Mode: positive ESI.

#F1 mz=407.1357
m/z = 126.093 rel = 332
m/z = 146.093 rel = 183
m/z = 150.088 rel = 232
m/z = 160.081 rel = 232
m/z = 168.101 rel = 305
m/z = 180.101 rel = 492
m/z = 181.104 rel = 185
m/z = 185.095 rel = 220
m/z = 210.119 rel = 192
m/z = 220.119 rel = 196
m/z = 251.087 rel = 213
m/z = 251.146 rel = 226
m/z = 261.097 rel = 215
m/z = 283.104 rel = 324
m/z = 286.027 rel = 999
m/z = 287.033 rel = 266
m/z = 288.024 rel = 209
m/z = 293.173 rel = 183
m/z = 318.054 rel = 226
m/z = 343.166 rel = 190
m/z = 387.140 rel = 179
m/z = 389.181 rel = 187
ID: Ion formula probably C20H24ClN2O5+. (p = 0.76). It comes off at 5.5 min.
Fragment ions: m/z 126.093 C7H12NO+; m/z 168.101 C9H14NO2+; m/z 180.101 C10H14NO2+; m/z 185.095 C13H13O+; m/z 220.119 C9H18NO5+; m/z 251.146 C18H19O+; m/z 261.097 C11H18ClN2O3+; m/z 318.054 C16H13ClNO4+; m/z 343.166 C19H23N2O4+

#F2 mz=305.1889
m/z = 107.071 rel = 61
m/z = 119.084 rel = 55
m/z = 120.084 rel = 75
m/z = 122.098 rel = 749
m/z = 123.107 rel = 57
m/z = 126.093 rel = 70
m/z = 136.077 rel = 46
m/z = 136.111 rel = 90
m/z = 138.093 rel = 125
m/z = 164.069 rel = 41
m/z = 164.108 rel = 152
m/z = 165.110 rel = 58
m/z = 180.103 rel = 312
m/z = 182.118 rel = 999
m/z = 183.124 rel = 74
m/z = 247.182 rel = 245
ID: By mass alone: 126.093 C7H12NO+, 122.098 C8H12N+. Formula candidates: C14H29N2O3S+ (85% of fragment height). It comes off at 5.7 min.

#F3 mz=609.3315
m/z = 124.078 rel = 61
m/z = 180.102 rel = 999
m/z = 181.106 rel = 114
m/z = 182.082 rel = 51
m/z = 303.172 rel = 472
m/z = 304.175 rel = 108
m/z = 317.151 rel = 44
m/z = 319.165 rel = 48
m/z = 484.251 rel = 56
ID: C33H45N4O7+; most likely C33H44N4O7 as [M+H]+. No structure assigned. Likely class: Tetrapyrroles and derivatives. (p = 0.85). It comes off at 5.9 min.
Candidates for C33H44N4O7 [M+H]+, with the chance of each: CCC1=C(C)C(Cc2[nH]c(Cc3[nH]c(CC4NC(=O)C(C)=C4CCO)c(C)c3CCC(=O)O)c(CCC(=O)O)c2C)NC1=O (0.30); CC=C1C(=O)NC(Cc2[nH]c(Cc3[nH]c(=CC4NC(=O)C(C)C4CC)c(=CO)c3CCC(=O)O)c(CCC(=O)O)c2C)C1C (0.04); CCC1C(=O)NC(Cc2[nH]c(Cc3[nH]c(C=C4NC(=O)C(C)C4CC)c(C)c3CCC(=O)O)c(CCC(=O)O)c2C)C1=CO (0.04); not listed (0.62)
Fragment ions: m/z 124.078 C7H10NO+; m/z 180.102 C10H14NO2+; m/z 182.082 C9H12NO3+; m/z 484.251 C31H34NO4+

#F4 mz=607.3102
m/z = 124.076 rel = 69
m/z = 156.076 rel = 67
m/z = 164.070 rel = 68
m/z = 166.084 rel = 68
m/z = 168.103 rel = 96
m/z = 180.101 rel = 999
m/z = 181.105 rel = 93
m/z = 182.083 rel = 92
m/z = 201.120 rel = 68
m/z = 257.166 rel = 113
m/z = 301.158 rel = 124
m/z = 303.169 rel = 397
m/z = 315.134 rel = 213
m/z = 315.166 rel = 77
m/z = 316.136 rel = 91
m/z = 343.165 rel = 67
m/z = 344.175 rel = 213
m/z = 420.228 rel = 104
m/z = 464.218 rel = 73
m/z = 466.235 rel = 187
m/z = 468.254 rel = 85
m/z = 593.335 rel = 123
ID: C33H43N4O7+; most likely C33H42N4O7 as [M+H]+. No structure assigned. This scan alone may not settle the call. (p = 0.81). It comes off at 5.5 min.
Fragment ions: m/z 124.076 C7H10NO+; m/z 156.076 C6H10N3O2+; m/z 164.070 C9H10NO2+; m/z 166.084 C4H12N3O4+; m/z 168.103 C9H14NO2+; m/z 182.083 C9H12NO3+; m/z 257.166 C16H21N2O+; m/z 315.134 C17H19N2O4+; m/z 315.166 C13H23N4O5+; m/z 344.175 C22H22N3O+

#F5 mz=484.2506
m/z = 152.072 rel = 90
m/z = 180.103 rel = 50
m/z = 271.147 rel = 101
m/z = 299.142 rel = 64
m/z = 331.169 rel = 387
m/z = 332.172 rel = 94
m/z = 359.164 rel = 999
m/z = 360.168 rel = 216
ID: Ion formula probably C26H34N3O6+. (p = 0.66). It comes off at 5.7 min.
Fragment ions: m/z 152.072 C8H10NO2+; m/z 180.103 C10H14NO2+; m/z 299.142 C17H19N2O3+

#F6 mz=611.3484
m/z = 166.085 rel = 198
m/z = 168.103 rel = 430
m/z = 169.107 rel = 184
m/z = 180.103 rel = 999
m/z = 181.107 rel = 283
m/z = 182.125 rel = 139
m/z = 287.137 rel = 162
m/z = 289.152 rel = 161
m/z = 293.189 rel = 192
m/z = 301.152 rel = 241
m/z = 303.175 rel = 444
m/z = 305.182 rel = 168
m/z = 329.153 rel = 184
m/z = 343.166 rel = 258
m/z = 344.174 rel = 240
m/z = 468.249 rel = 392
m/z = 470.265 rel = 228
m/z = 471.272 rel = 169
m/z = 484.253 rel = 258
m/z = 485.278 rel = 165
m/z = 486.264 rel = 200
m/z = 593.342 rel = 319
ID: Losses from the precursor: H2O to 593.342. It comes off at 5.6 min.

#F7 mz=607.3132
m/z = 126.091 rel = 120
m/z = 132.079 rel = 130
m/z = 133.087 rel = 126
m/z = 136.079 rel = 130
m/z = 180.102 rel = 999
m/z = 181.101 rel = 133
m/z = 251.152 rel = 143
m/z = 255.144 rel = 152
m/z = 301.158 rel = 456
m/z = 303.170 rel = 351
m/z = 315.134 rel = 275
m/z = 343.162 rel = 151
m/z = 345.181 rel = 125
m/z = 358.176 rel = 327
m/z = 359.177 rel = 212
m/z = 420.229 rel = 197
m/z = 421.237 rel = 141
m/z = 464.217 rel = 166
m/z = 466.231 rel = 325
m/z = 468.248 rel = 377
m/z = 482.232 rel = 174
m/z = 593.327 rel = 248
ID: C33H43N4O7+; most likely C33H42N4O7 as [M+H]+. No structure assigned. This scan alone may not settle the call. (p = 0.82). It comes off at 5.5 min.
Fragment ions: m/z 126.091 C7H12NO+; m/z 132.079 C9H10N+; m/z 180.102 C10H14NO2+; m/z 181.101 C14H13+; m/z 303.170 C17H23N2O3+; m/z 359.177 C23H23N2O2+; m/z 464.217 C26H30N3O5+; m/z 466.231 C26H32N3O5+

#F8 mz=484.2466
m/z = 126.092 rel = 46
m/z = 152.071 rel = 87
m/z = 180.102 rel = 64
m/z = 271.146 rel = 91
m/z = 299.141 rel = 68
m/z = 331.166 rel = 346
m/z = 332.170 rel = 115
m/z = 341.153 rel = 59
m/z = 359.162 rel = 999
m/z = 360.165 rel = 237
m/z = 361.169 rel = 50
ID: Ion formula probably C26H34N3O6+. (p = 0.66). It comes off at 5.7 min.
Fragment ions: m/z 126.092 C7H12NO+; m/z 152.071 C8H10NO2+; m/z 180.102 C10H14NO2+; m/z 299.141 C17H19N2O3+

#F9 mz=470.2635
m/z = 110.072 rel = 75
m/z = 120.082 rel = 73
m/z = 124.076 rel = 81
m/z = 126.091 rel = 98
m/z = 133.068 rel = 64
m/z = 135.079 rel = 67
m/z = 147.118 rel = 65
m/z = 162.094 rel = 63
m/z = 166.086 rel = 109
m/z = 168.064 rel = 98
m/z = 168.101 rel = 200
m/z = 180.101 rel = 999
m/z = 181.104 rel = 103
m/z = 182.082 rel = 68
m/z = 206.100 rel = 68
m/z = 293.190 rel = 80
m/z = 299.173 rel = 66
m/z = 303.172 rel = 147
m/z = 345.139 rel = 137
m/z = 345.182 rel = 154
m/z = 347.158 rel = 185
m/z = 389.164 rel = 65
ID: Ion formula probably C26H36N3O5+. This scan alone may not settle the call. (p = 0.52). It comes off at 5.5 min.
Fragment ions: m/z 110.072 C5H8N3+; m/z 124.076 C7H10NO+; m/z 126.091 C7H12NO+; m/z 147.118 C11H15+; m/z 166.086 C9H12NO2+; m/z 168.064 C3H10N3O5+; m/z 168.101 C9H14NO2+; m/z 180.101 C10H14NO2+; m/z 182.082 C9H12NO3+; m/z 206.100 C8H16NO5+; m/z 293.190 C21H25O+; m/z 347.158 C18H23N2O5+

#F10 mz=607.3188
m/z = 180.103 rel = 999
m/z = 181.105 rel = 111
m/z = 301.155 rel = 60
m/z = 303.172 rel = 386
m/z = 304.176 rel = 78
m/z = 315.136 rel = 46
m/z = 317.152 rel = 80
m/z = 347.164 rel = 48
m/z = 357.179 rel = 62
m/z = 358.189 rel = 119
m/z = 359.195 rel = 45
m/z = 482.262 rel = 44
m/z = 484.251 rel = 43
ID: C33H43N4O7+; most likely C33H42N4O7 as [M+H]+. No structure assigned. (p = 0.85). It comes off at 5.8 min.
Fragment ions: m/z 180.103 C10H14NO2+; m/z 301.155 C17H21N2O3+; m/z 482.262 C27H36N3O5+; m/z 484.251 C31H34NO4+

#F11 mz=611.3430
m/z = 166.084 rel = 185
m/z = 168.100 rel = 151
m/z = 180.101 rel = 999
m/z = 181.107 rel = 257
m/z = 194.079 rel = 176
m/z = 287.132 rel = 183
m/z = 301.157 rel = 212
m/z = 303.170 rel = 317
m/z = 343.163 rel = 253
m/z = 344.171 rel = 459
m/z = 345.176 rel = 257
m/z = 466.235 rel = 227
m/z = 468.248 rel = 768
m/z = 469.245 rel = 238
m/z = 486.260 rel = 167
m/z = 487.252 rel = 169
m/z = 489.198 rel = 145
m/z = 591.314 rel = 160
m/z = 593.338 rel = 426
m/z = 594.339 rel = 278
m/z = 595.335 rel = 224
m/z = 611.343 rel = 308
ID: Losses from the precursor: H2O to 593.338. It comes off at 5.5 min.

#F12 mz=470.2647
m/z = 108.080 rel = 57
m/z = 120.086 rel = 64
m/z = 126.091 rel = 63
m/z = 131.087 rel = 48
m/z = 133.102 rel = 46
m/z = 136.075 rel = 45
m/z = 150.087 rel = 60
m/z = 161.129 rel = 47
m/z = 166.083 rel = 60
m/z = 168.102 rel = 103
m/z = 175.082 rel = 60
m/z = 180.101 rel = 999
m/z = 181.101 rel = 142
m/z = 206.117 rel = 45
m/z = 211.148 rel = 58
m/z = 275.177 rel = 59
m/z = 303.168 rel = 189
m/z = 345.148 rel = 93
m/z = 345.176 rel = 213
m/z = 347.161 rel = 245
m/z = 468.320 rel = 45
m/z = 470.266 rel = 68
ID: Ion formula probably C26H36N3O5+. This scan alone may not settle the call. (p = 0.74). It comes off at 5.6 min.
Fragment ions: m/z 108.080 C7H10N+; m/z 126.091 C7H12NO+; m/z 131.087 C10H11+; m/z 133.102 C10H13+; m/z 136.075 C8H10NO+; m/z 150.087 C4H12N3O3+; m/z 161.129 C7H17N2O2+; m/z 166.083 C4H12N3O4+; m/z 168.102 C9H14NO2+; m/z 180.101 C10H14NO2+; m/z 181.101 C14H13+; m/z 206.117 C12H16NO2+; m/z 211.148 C16H19+; m/z 303.168 C17H23N2O3+; m/z 470.266 C26H36N3O5+ (precursor)

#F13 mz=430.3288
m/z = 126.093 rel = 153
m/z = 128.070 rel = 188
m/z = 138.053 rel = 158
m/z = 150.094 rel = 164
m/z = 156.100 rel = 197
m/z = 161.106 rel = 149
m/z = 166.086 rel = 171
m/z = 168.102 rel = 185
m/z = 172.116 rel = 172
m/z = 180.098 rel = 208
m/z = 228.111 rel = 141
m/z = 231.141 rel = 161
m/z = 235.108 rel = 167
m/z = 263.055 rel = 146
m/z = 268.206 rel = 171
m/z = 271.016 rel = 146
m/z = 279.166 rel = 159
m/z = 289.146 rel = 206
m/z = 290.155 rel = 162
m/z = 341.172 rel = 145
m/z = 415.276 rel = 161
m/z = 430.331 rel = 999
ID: Ion formula probably C27H44NO3+. This scan alone may not settle the call. Some main peaks are unassigned, so the spectrum may be mixed. It comes off at 5.4 min.

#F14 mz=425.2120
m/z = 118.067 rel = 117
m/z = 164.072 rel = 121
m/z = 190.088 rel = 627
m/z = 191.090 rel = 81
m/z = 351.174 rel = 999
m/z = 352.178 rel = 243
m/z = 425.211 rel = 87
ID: [M+H]+ of C24H28N2O5; probably benazepril, CCOC(=O)C(CCc1ccccc1)NC1CCc2ccccc2N(CC(=O)O)C1=O or a near isomer. Likely class: Carboxylic acids and derivatives. (p = 0.86). It comes off at 5.7 min.
Candidates for C24H28N2O5 [M+H]+, with the chance of each: benazepril, CCOC(=O)C(CCc1ccccc1)NC1CCc2ccccc2N(CC(=O)O)C1=O (0.86); not listed (0.14)
Fragment ions: m/z 118.067 C8H8N+; m/z 164.072 C9H10NO2+; m/z 190.088 C11H12NO2+; m/z 351.174 C21H23N2O3+; m/z 425.211 C24H29N2O5+ (precursor)

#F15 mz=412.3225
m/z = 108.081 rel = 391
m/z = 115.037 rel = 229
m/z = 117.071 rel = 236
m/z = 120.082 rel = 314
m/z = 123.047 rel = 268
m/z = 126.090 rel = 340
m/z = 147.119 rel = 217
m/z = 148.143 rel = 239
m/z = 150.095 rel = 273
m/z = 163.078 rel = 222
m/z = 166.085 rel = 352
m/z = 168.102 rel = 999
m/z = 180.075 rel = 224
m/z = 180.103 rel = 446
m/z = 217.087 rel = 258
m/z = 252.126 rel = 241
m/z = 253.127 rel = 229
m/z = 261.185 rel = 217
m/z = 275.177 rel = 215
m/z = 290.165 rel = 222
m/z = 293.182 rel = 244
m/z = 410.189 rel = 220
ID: Ion formula probably C27H42NO2+. This scan alone may not settle the call. Some main peaks are unassigned, so the spectrum may be mixed. It comes off at 5.9 min.

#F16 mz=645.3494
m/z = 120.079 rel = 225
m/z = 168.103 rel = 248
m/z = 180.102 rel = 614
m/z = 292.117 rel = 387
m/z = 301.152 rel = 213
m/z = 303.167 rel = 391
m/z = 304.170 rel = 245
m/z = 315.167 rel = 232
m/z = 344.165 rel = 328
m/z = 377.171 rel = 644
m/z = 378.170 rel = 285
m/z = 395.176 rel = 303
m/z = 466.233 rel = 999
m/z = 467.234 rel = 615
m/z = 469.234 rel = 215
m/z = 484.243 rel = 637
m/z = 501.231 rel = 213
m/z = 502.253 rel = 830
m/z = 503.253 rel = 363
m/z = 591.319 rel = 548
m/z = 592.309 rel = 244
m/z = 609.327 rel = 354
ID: Losses from the precursor: 2 H2O to 609.327, 3 H2O to 591.319. It comes off at 5.5 min.

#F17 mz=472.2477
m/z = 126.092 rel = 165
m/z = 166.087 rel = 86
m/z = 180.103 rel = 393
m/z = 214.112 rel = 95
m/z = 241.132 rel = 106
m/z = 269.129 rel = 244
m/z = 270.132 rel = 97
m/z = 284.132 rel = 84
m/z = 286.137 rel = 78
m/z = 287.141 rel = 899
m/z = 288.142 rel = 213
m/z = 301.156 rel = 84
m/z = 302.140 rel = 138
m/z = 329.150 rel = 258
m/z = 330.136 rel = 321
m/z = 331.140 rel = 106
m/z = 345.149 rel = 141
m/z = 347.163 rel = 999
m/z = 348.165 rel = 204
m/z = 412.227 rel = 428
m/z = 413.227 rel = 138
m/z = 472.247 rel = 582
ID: C25H34N3O6+; most likely C25H33N3O6 as [M+H]+. No structure assigned. Likely class: Tetrapyrroles and derivatives. (p = 0.89). It comes off at 5.8 min.
Fragment ions: m/z 126.092 C7H12NO+; m/z 166.087 C9H12NO2+; m/z 180.103 C10H14NO2+; m/z 269.129 C16H17N2O2+; m/z 284.132 C17H18NO3+; m/z 287.141 C16H19N2O3+; m/z 302.140 C17H20NO4+; m/z 329.150 C18H21N2O4+; m/z 330.136 C18H20NO5+; m/z 345.149 C23H21O3+; m/z 412.227 C23H30N3O4+; m/z 472.247 C25H34N3O6+ (precursor)

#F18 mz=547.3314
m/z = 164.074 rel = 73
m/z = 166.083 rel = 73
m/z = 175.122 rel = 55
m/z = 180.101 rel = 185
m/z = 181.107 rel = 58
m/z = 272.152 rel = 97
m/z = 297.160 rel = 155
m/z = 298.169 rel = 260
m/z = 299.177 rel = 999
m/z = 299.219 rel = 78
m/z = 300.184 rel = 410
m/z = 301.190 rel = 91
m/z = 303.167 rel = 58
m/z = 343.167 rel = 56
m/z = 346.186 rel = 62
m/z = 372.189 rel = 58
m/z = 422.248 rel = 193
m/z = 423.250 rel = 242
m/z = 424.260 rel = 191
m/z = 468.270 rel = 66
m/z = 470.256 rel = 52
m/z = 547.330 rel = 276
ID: C32H43N4O4+; most likely C32H42N4O4 as [M+H]+. No structure assigned. This scan alone may not settle the call. (p = 0.75). It comes off at 6.0 min.
Fragment ions: m/z 166.083 C4H12N3O4+; m/z 175.122 C11H15N2+; m/z 180.101 C10H14NO2+; m/z 181.107 C8H13N4O+; m/z 297.160 C18H21N2O2+; m/z 299.219 C17H31O4+; m/z 303.167 C17H23N2O3+; m/z 372.189 C20H26N3O4+; m/z 423.250 C27H35O4+; m/z 468.270 C30H34N3O2+; m/z 547.330 C32H43N4O4+ (precursor)

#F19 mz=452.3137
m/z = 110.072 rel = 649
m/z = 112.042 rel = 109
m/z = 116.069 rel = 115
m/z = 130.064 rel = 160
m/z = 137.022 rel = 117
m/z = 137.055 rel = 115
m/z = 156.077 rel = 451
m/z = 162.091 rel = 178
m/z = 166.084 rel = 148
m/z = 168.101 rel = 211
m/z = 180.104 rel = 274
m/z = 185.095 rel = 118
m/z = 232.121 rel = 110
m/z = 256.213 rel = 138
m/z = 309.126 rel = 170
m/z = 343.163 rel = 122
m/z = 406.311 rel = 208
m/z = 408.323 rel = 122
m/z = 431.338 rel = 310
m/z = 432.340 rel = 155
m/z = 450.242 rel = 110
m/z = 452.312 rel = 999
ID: C24H42N3O5+; most likely C24H41N3O5 as [M+H]+. No structure assigned. This scan alone may not settle the call. (p = 0.77). It comes off at 5.6 min.
Candidates for C24H41N3O5 [M+H]+, with the chance of each: O=C(O)CCCCCCCCCCCCCCCCC(=O)NC(Cc1cnc[nH]1)C(=O)O (in silico) (0.09); O=C(CCCCCCCC1OC1CCCCCCCCO)NC(Cc1cnc[nH]1)C(=O)O (in silico) (0.03); not listed (0.88)
Fragment ions: m/z 110.072 C5H8N3+; m/z 116.069 C5H10NO2+; m/z 130.064 C9H8N+; m/z 137.055 C3H9N2O4+; m/z 156.077 C6H10N3O2+; m/z 162.091 C10H12NO+; m/z 168.101 C9H14NO2+; m/z 180.104 C10H14NO2+; m/z 185.095 C13H13O+; m/z 406.311 C23H40N3O3+; m/z 408.323 C23H42N3O3+; m/z 452.312 C24H42N3O5+ (precursor)

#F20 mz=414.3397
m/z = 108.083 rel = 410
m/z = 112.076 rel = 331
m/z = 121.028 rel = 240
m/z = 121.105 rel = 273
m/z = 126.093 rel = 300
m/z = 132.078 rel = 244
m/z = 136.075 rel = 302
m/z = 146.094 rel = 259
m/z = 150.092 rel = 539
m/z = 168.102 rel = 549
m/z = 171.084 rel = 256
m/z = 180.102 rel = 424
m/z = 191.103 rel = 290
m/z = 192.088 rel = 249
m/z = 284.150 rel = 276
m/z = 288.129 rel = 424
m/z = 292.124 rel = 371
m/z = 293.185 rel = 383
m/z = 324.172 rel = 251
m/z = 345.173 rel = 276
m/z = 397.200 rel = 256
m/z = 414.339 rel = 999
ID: Ion formula probably C27H44NO2+. This scan alone may not settle the call. Some main peaks are unassigned, so the spectrum may be mixed. It comes off at 5.9 min.

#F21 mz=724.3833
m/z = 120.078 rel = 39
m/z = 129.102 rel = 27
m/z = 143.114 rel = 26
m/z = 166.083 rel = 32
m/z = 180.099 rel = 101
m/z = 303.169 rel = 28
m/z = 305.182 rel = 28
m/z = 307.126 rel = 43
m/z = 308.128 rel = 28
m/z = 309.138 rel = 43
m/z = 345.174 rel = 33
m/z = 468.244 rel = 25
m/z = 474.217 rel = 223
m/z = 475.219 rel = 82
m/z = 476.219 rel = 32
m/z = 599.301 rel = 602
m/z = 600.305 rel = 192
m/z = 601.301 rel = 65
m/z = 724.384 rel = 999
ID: Formula candidates: C44H54NO8+ (93% of fragment height). It comes off at 5.2 min.

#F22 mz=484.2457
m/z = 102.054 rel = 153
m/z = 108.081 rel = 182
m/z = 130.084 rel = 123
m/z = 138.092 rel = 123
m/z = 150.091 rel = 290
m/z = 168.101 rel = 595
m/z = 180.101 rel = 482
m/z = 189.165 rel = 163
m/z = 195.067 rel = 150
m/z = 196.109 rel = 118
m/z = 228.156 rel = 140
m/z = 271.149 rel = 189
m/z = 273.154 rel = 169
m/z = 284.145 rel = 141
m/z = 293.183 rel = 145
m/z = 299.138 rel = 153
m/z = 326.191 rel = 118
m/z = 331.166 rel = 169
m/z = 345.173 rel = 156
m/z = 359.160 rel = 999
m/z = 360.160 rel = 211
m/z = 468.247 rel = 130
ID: Ion formula probably C26H34N3O6+. This scan alone may not settle the call. (p = 0.60). It comes off at 5.6 min.
Fragment ions: m/z 102.054 C4H8NO2+; m/z 108.081 C7H10N+; m/z 138.092 C8H12NO+; m/z 150.091 C9H12NO+; m/z 168.101 C9H14NO2+; m/z 180.101 C10H14NO2+; m/z 189.165 C14H21+; m/z 195.067 C10H11O4+; m/z 196.109 C9H14N3O2+; m/z 271.149 C21H19+; m/z 299.138 C17H19N2O3+; m/z 326.191 C24H24N+; m/z 359.160 C19H23N2O5+

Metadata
Source: Homo sapiens
Acquired on: maXis
Study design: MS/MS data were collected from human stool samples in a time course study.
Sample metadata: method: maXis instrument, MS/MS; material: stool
Dataset: Human Stool Study from Human Stool
Tags: Human, Time Course, Stool
